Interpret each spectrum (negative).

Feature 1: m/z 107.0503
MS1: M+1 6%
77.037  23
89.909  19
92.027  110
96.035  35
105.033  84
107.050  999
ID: Composition C7H7O-; not identified further. Retention time: 3.0 min. Energy setting: 15.

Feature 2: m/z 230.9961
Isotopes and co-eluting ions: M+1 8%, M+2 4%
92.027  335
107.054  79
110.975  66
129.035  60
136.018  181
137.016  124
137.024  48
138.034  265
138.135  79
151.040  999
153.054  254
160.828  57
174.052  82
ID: Mass differences fit SO3 to 151.040. Peaks explained: 151.040 C8H7O3-, 110.975 CH3O4S-. Ion C8H7O6S-, likely [M-H]- of C8H8O6S; structure open. Retention time: 2.9 min. Energy setting: 15.

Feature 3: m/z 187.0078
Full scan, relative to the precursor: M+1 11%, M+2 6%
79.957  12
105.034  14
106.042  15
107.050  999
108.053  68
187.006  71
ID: Mass differences fit SO3 to 107.050. [M-H]- of C7H8O4S, probably p-Cresol sulfate, Cc1ccc(OS(=O)(=O)O)cc1. Class: Organic sulfuric acids and derivatives. Retention time: 3.0 min. Energy setting: 15.
Possible structures for C7H8O4S [M-H]- (probability): 0.72 p-Cresol sulfate, Cc1ccc(OS(=O)(=O)O)cc1 | 0.05 o-cresol sulfate, Cc1ccccc1OS(=O)(=O)O | 0.23 none of these

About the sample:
Acquired on: Waters SYNAPT G2-S
